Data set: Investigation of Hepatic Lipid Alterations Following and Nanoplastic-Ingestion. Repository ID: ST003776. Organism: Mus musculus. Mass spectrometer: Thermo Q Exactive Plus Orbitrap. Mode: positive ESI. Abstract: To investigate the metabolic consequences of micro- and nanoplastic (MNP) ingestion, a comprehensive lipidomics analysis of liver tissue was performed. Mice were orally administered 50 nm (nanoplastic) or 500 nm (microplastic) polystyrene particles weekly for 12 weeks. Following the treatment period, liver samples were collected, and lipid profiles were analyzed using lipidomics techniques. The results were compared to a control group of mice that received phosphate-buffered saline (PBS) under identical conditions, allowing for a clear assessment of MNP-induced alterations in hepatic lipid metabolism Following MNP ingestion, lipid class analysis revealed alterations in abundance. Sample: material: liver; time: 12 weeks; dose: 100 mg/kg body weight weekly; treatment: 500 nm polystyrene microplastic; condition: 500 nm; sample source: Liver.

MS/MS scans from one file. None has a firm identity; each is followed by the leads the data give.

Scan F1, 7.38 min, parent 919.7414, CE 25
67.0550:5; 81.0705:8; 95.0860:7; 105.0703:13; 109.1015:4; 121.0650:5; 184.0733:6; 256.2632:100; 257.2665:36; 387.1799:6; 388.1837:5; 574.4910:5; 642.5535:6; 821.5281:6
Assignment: By mass alone: 105.0703 C8H9+, 95.0860 C7H11+, 81.0705 C6H9+, 67.0550 C5H7+.

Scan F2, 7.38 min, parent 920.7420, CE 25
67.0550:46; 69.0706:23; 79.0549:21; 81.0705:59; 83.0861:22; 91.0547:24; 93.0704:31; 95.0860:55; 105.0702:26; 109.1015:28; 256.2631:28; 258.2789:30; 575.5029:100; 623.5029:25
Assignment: By mass alone: 109.1015 C8H13+, 105.0702 C8H9+, 95.0860 C7H11+, 93.0704 C7H9+, 91.0547 C7H7+, 83.0861 C6H11+, 81.0705 C6H9+, 79.0549 C6H7+, 69.0706 C5H9+, 67.0550 C5H7+. Often a marker: 91.0547 (benzyl or tropylium); isomers are possible.

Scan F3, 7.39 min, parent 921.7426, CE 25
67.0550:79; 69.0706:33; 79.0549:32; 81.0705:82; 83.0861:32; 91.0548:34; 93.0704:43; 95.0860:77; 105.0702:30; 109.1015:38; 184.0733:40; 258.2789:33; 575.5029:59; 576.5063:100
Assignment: By mass alone: 109.1015 C8H13+, 105.0702 C8H9+, 95.0860 C7H11+, 93.0704 C7H9+, 91.0548 C7H7+, 83.0861 C6H11+, 81.0705 C6H9+, 79.0549 C6H7+, 69.0706 C5H9+, 67.0550 C5H7+. Often a marker: 91.0548 (benzyl or tropylium); isomers are possible.

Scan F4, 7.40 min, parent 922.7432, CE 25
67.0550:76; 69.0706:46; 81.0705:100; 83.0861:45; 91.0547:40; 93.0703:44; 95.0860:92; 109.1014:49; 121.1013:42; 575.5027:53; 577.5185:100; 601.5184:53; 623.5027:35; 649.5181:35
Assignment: By mass alone: 95.0860 C7H11+, 93.0703 C7H9+, 91.0547 C7H7+, 83.0861 C6H11+, 81.0705 C6H9+, 69.0706 C5H9+, 67.0550 C5H7+. Often a marker: 91.0547 (benzyl or tropylium); isomers are possible.

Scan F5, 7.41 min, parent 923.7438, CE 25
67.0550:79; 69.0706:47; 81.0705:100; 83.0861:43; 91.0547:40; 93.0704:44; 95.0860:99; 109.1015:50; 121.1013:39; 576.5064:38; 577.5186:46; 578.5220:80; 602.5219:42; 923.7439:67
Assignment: By mass alone: 109.1015 C8H13+, 95.0860 C7H11+, 93.0704 C7H9+, 91.0547 C7H7+, 83.0861 C6H11+, 81.0705 C6H9+, 69.0706 C5H9+, 67.0550 C5H7+. Often a marker: 91.0547 (benzyl or tropylium); isomers are possible.

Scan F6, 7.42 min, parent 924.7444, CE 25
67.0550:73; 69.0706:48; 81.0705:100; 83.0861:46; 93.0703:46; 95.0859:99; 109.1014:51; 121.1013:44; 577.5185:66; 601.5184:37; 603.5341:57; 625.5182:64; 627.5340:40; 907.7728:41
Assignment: By mass alone: 95.0859 C7H11+, 93.0703 C7H9+, 83.0861 C6H11+, 81.0705 C6H9+, 69.0706 C5H9+, 67.0550 C5H7+.

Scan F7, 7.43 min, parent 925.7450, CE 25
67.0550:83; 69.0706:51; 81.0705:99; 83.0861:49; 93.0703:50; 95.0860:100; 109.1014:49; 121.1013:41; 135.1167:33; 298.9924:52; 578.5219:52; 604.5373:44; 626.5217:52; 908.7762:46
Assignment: By mass alone: 95.0860 C7H11+, 93.0703 C7H9+, 83.0861 C6H11+, 81.0705 C6H9+, 69.0706 C5H9+, 67.0550 C5H7+.

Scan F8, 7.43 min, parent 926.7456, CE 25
67.0550:69 [C5H7+]; 69.0706:52 [C5H9+]; 81.0705:90 [C6H9+]; 83.0861:48 [C6H11+]; 93.0703:41 [C7H9+]; 95.0860:94 [C7H11+]; 97.1016:32 [C7H13+]; 109.1014:47 [C8H13+]; 121.1013:44 [C9H13+]; 577.5187:39; 603.5341:47; 627.5339:100; 629.5496:39; 909.7877:38
Assignment: Best ion formula, uncertain: C57H100NO8+. This spectrum alone may not be enough to confirm it.

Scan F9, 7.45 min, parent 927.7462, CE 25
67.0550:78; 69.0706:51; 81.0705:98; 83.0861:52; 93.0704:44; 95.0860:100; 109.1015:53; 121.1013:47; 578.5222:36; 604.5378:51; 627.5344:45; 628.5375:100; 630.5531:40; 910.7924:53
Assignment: By mass alone: 109.1015 C8H13+, 95.0860 C7H11+, 93.0704 C7H9+, 83.0861 C6H11+, 81.0705 C6H9+, 69.0706 C5H9+, 67.0550 C5H7+.

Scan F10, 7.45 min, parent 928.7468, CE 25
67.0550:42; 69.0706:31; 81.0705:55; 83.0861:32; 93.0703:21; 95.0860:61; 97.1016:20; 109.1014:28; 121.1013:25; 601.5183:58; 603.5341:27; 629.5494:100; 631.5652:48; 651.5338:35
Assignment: By mass alone: 97.1016 C7H13+, 95.0860 C7H11+, 93.0703 C7H9+, 83.0861 C6H11+, 81.0705 C6H9+, 69.0706 C5H9+, 67.0550 C5H7+.

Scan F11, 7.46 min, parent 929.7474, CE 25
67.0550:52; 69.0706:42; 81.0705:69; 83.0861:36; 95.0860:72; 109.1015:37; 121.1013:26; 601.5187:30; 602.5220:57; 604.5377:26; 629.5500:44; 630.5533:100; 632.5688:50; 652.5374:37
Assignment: By mass alone: 109.1015 C8H13+, 95.0860 C7H11+, 83.0861 C6H11+, 81.0705 C6H9+, 69.0706 C5H9+, 67.0550 C5H7+.

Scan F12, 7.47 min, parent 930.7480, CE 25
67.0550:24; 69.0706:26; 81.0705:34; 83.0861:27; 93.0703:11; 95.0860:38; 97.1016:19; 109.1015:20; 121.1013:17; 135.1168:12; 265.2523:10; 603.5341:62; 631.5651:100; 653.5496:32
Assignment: By mass alone: 109.1015 C8H13+, 97.1016 C7H13+, 95.0860 C7H11+, 93.0703 C7H9+, 83.0861 C6H11+, 81.0705 C6H9+, 69.0706 C5H9+, 67.0550 C5H7+.

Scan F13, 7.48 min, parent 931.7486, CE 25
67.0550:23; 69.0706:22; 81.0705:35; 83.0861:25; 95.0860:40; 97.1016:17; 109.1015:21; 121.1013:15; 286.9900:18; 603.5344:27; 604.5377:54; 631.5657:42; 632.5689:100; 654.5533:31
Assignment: By mass alone: 109.1015 C8H13+, 97.1016 C7H13+, 95.0860 C7H11+, 83.0861 C6H11+, 81.0705 C6H9+, 69.0706 C5H9+, 67.0550 C5H7+.

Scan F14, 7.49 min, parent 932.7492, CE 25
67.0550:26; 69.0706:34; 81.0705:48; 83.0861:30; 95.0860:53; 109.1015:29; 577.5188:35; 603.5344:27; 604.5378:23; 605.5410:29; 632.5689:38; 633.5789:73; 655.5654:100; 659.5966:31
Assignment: By mass alone: 109.1015 C8H13+, 95.0860 C7H11+, 83.0861 C6H11+, 81.0705 C6H9+, 69.0706 C5H9+, 67.0550 C5H7+.

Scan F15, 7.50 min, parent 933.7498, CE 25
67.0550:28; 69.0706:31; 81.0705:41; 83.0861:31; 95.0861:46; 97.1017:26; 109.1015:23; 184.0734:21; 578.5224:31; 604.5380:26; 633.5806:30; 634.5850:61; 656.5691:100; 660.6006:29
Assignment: By mass alone: 109.1015 C8H13+, 97.1017 C7H13+, 95.0861 C7H11+, 83.0861 C6H11+, 81.0705 C6H9+, 69.0706 C5H9+, 67.0550 C5H7+.
